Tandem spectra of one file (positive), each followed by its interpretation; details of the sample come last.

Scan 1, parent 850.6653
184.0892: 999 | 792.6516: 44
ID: Tentatively the lipid PC 42:3 (C50H94NO8P, [M+H-H2O]+). This scan alone may not settle the call. It comes off at 22.9 min.

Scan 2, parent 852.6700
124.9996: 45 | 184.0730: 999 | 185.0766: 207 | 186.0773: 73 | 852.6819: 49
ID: Probably PC O-42:5, C50H92NO7P, as [M+H]+. What was isolated is the M+2 isotope of that ion. It comes off at 23.0 min.

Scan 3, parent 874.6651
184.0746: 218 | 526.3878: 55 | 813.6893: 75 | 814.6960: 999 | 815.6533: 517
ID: Tentative composition C52H93NO7P+. This scan alone may not settle the call. It comes off at 23.0 min.

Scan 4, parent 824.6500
184.0301: 999 | 764.6467: 88 | 765.6389: 107 <C46H88NO5P+•>
ID: Tentative composition C48H91NO7P+. This scan alone may not settle the call. It comes off at 23.0 min.

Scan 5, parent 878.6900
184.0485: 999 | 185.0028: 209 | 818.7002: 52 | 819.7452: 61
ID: Tentatively the lipid PC O-44:6 (C52H94NO7P, [M+H]+). What was isolated is the M+2 isotope of that ion. It comes off at 23.1 min.

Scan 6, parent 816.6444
184.1090: 999 <C6H19NO3P+> | 185.0422: 185 | 186.0315: 95 <C7H9NO3P+> | 797.7604: 134 | 798.7687: 75
ID: Likely formula C46H90NO8P ([M+H]+, ion C46H91NO8P+). It comes off at 23.2 min.

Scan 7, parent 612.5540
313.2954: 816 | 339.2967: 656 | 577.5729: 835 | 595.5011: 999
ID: Tentative composition C37H74NO5+. It comes off at 23.3 min.

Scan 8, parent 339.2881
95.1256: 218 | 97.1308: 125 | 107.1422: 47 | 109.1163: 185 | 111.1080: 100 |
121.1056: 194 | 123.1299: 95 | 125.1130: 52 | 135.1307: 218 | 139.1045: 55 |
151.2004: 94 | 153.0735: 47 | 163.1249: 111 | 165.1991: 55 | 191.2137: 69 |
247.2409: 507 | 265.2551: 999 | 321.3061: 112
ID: Tentative composition C21H39O3+. It comes off at 23.4 min.

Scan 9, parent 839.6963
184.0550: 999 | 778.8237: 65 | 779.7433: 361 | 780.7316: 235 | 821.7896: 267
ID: Tentative composition C49H96N2O6P+. This scan alone may not settle the call. Much of the strong signal is not assigned to this ion. It comes off at 23.4 min.

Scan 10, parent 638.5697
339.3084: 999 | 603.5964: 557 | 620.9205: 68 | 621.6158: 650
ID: Tentative composition C39H76NO5+. This scan alone may not settle the call. Much of the strong signal is not assigned to this ion. It comes off at 23.4 min.

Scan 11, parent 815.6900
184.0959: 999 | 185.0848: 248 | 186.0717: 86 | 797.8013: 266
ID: Tentatively the lipid SM 42:2;O2 (C47H93N2O6P, [M+H]+). What was isolated is the M+2 isotope of that ion. It comes off at 23.5 min.

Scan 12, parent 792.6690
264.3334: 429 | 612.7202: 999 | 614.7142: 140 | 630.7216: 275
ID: The ion is C48H90NO7+. This scan alone may not settle the call. Much of the strong signal is not assigned to this ion. It comes off at 23.5 min.

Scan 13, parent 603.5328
93.0695: 62 <C7H9+> | 95.0852: 345 <C7H11+> | 97.1008: 167 <C7H13+> | 107.0852: 63 <C8H11+> | 109.1009: 264 <C8H13+> |
111.1165: 84 <C8H15+> | 121.1010: 184 <C9H13+> | 123.1166: 145 <C9H15+> | 135.1167: 180 <C10H15+> | 137.1323: 73 <C10H17+> |
149.1323: 105 <C11H17+> | 236.2369: 220 | 237.2403: 98 | 247.2418: 86 <C18H31+> | 263.2367: 113 <C18H31O+> |
264.2682: 55 | 265.2525: 165 <C18H33O+> | 603.5337: 999 <precursor>
ID: Likely formula C39H72O5 ([M+H-H2O]+, ion C39H71O4+). It comes off at 23.6 min.

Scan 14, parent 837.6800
146.9817: 106 <C2H5NaO4P+> | 184.0732: 44 | 654.6143: 712 <C42H81NNaO2+> | 655.6193: 84 | 778.6058: 999 <C44H86NNaO6P+ (loss of C3H9N)> |
779.6121: 130 | 837.6795: 261 <precursor>
ID: Probably SM 42:1;O2, C47H95N2O6P, as [M+Na]+. It comes off at 23.6 min.

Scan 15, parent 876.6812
184.0317: 999 | 526.3730: 208 | 590.6002: 73 | 816.7042: 95 | 817.6812: 51 <C51H94O5P+ (loss of CHNO2)>
ID: Probably PC O-44:6, C52H94NO7P, as [M+H]+. This scan alone may not settle the call. It comes off at 23.8 min.

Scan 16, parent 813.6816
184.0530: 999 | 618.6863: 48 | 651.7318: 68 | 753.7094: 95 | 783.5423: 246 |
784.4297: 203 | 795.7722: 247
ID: Tentative composition C47H94N2O6P+. This scan alone may not settle the call. It comes off at 23.9 min.

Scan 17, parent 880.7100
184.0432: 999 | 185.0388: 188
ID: Tentative composition C52H99NO7P+. This scan alone may not settle the call. It comes off at 23.9 min.

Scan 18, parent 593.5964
309.3269: 229 <C20H41N2+> | 310.3105: 999 <C20H40NO+> | 311.3138: 159 | 327.3370: 394 <C20H43N2O+> | 328.3402: 63
ID: Likely CCCCCCCCCCCCCCCCCC(=O)NCCNC(=O)CCCCCCCCCCCCCCCCC or a close isomer (C38H76N2O2, [M+H]+). Likely class: Fatty Acyls. It comes off at 23.9 min.
Possible structures for C38H76N2O2 [M+H]+ (probability): CCCCCCCCCCCCCCCCCC(=O)NCCNC(=O)CCCCCCCCCCCCCCCCC 0.75; other 0.25

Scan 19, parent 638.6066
283.2629: 977 <C18H35O2+> | 311.2942: 999 <C20H39O2+> | 638.6079: 471 <precursor>
ID: Tentative composition C40H80NO4+. It comes off at 24.0 min.

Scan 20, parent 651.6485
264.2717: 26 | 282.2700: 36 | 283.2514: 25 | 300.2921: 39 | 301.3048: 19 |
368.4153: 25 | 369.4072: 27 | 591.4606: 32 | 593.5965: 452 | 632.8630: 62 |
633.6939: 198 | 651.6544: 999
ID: Reads as inorganic or metal-containing ion. This scan alone may not settle the call. It comes off at 24.0 min.

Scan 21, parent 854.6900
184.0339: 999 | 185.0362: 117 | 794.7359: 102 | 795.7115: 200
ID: Tentative composition C50H95NO7P+. What was isolated is the M+2 isotope of that ion. It comes off at 24.0 min.

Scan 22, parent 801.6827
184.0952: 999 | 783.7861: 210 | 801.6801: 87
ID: Tentative composition C46H94N2O6P+. This scan alone may not settle the call. It comes off at 24.1 min.

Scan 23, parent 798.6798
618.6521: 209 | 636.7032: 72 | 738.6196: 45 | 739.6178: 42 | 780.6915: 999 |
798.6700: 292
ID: Tentative composition C47H92NO8+. This scan alone may not settle the call. Much of the strong signal is not assigned to this ion. It comes off at 24.1 min.

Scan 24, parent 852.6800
184.0732: 999 <C5H15NO4P+> | 852.6838: 256 <precursor>
ID: Probably PC O-42:4, C50H94NO7P, as [M+H]+. It comes off at 24.2 min.

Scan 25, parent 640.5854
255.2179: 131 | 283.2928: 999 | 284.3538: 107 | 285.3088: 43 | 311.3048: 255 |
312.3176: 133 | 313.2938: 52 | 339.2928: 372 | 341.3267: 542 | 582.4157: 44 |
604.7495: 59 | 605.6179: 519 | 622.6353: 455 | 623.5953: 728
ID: Tentative composition C39H78NO5+. Much of the strong signal is not assigned to this ion. It comes off at 24.4 min.

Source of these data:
Mass spectrometer: LTQ Velos ETD
Preparation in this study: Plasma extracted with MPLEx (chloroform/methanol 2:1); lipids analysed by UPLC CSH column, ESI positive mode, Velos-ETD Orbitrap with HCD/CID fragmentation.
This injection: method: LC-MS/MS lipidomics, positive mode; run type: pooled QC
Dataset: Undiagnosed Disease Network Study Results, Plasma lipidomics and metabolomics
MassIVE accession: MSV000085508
